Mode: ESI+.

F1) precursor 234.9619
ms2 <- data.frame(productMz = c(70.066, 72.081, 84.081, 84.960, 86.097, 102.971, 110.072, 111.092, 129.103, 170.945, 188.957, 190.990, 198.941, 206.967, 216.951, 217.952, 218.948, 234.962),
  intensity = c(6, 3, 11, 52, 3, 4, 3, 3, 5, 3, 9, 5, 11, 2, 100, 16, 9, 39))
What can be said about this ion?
Mass differences fit H2O to 216.951, 2 H2O to 198.941. Formula: undetermined. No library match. It comes off at 13 s.

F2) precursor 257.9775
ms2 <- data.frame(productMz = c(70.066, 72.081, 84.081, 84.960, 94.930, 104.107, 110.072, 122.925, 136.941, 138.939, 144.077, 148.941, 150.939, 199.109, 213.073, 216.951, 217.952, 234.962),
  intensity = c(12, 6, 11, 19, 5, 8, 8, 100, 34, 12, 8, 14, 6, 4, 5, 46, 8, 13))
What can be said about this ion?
Reads as inorganic or metal-containing ion. It comes off at 14 s.

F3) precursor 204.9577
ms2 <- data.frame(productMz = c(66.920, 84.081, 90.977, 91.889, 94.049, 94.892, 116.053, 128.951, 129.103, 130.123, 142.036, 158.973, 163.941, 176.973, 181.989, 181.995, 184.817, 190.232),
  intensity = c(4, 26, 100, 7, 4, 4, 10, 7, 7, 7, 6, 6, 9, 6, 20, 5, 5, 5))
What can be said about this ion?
Reads as inorganic or metal-containing ion. A better scan would help confirm this. It comes off at 12 s.

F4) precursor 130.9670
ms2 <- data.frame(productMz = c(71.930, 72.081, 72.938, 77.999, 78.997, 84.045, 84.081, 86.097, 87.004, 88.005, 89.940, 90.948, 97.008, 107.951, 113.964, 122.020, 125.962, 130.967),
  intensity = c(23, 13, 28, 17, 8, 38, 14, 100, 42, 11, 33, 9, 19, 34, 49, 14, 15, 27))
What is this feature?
Reads as iron adduct ion (FeC2H5NO2+). It comes off at 4 s.

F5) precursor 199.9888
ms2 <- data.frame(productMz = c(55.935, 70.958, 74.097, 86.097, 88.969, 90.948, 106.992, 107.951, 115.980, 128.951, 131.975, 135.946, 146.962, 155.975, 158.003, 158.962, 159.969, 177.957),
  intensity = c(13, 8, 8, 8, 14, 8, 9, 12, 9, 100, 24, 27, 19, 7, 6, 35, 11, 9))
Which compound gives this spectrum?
Reads as inorganic or metal-containing ion. It comes off at 4 s.

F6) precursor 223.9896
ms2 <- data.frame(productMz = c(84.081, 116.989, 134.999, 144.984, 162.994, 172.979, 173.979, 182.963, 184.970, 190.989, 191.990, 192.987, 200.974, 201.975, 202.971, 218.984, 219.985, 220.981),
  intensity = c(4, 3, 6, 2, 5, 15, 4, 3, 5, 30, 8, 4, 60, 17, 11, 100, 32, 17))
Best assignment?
Reads as metal adduct ion. It comes off at 14 s.

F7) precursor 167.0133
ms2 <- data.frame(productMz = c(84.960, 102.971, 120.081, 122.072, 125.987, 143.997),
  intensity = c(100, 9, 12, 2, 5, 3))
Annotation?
Reads as calcium adduct ion (CaC5H7N2O2+). It comes off at 4 s.

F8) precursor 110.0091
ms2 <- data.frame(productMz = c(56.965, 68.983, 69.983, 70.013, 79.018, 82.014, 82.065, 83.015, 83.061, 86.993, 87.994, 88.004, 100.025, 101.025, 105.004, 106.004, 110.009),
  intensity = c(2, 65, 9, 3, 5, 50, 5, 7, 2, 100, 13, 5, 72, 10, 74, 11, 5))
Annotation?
Reads as magnesium adduct ion (MgC3H4NO2+). It comes off at 15 s.

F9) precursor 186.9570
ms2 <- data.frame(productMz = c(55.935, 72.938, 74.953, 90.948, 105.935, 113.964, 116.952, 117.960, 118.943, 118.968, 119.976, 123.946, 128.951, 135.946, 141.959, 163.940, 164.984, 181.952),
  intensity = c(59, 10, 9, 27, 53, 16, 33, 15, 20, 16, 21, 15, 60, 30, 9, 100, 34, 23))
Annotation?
Reads as inorganic or metal-containing ion. It comes off at 8 s.

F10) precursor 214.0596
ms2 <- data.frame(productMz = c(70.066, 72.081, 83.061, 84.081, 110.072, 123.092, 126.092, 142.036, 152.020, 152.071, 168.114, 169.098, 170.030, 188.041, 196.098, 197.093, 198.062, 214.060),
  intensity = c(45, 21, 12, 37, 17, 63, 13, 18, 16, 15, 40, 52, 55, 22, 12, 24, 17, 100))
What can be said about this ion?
Best ion formula, uncertain: C6H13KN3O3+. It comes off at 17 s.

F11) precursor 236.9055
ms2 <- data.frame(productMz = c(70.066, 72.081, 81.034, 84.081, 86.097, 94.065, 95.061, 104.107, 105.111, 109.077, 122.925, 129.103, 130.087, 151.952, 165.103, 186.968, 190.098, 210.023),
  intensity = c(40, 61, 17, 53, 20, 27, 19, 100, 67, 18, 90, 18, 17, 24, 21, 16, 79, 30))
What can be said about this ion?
Formula: undetermined. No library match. It comes off at 15 s.

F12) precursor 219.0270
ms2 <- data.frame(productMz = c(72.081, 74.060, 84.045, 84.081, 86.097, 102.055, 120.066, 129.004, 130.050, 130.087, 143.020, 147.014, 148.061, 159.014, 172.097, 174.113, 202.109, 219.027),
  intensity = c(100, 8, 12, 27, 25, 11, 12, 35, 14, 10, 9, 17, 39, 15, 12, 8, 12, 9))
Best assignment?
Small ions: 130.050 C5H8NO3+, 102.055 C4H8NO2+, 84.045 C4H6NO+, 74.060 C3H8NO+. Formula: undetermined. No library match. It comes off at 16 s.

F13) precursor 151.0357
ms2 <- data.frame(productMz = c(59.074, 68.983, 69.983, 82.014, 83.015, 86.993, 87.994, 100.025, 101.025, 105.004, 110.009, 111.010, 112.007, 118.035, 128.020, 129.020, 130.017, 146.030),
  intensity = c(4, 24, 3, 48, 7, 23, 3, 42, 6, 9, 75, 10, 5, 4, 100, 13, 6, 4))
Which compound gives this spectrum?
Reads as magnesium adduct ion (MgC5H7N2O2+). It comes off at 15 s.

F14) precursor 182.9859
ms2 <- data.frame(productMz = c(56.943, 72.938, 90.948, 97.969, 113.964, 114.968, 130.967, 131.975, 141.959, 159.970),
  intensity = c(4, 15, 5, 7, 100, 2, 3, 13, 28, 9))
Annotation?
Reads as inorganic or metal-containing ion. It comes off at 3 s.

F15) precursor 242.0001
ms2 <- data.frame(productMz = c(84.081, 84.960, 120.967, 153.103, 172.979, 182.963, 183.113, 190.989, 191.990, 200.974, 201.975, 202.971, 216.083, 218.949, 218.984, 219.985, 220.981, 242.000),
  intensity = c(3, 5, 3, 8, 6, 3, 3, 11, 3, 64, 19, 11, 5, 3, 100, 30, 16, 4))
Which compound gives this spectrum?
Reads as inorganic or metal-containing ion. It comes off at 14 s.

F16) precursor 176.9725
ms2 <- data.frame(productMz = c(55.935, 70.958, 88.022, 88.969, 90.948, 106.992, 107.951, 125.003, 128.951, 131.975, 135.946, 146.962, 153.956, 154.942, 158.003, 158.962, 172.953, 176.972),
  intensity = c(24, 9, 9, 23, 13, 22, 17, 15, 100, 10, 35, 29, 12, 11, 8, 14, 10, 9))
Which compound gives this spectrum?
Reads as inorganic or metal-containing ion. It comes off at 5 s.

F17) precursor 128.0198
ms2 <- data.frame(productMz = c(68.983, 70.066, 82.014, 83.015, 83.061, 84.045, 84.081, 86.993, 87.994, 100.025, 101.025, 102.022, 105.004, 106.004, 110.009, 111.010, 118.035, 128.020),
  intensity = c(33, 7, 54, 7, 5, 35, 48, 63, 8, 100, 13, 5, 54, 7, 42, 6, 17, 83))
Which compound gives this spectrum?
Reads as magnesium adduct ion (MgC3H6NO3+). It comes off at 15 s.

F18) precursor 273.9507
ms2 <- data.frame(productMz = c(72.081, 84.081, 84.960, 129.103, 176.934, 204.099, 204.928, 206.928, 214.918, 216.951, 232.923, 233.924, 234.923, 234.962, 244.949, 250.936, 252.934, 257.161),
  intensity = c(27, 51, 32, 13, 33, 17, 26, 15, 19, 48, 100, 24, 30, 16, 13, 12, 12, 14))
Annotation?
Reads as inorganic or metal-containing ion. It comes off at 13 s.

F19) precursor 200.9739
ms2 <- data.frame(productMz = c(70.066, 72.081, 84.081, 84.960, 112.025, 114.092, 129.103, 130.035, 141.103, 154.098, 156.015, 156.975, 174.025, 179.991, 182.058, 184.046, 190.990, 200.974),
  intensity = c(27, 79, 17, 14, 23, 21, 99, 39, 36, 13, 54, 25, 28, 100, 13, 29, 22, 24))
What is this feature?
Formula: undetermined. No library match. It comes off at 14 s.

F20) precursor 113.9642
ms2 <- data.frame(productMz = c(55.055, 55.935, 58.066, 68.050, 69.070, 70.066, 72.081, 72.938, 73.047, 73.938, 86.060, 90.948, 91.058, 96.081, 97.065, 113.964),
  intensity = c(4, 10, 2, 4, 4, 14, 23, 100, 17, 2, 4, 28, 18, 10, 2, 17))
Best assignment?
Reads as iron adduct ion (FeC2H4NO+). It comes off at 3 s.

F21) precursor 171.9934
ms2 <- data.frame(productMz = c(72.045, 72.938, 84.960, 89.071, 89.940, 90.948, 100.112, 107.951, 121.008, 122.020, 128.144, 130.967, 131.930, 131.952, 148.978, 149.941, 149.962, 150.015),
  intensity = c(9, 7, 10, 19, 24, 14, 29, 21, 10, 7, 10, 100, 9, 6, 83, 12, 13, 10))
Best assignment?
Reads as inorganic or metal-containing ion. It comes off at 7 s.

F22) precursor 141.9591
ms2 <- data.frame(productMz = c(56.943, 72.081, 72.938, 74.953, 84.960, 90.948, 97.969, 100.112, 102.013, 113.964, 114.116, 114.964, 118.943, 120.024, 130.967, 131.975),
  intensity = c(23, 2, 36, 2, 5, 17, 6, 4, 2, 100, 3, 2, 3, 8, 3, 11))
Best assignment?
Reads as inorganic or metal-containing ion. It comes off at 8 s.

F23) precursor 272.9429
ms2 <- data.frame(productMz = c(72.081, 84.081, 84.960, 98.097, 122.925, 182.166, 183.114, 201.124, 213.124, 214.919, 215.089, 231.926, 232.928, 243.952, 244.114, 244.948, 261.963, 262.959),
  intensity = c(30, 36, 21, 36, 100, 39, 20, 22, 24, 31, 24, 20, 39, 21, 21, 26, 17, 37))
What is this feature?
Reads as inorganic or metal-containing ion. A better scan would help confirm this. It comes off at 13 s.

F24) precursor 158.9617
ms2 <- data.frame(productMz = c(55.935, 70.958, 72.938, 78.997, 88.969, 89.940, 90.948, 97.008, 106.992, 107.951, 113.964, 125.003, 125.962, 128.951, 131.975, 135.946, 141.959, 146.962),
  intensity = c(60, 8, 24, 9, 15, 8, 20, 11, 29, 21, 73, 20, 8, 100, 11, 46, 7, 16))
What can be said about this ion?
Reads as inorganic or metal-containing ion. It comes off at 3 s.

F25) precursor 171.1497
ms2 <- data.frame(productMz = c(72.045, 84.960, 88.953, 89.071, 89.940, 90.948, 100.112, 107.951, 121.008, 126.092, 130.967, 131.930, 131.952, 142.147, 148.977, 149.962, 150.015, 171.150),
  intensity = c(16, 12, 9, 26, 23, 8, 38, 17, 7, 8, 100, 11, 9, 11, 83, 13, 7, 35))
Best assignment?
Best ion formula, uncertain: C9H19N2O+. Much of the strong signal is not assigned to this ion. It comes off at 8 s.

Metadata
Source: Homo sapiens
Mass spectrometer: Q Exactive
This injection: method: Q Exactive, C18 reverse phase, positive mode; material form: aqueous; treatment: vegan diet; extract: methanol-water (1:1); material: feces
Title: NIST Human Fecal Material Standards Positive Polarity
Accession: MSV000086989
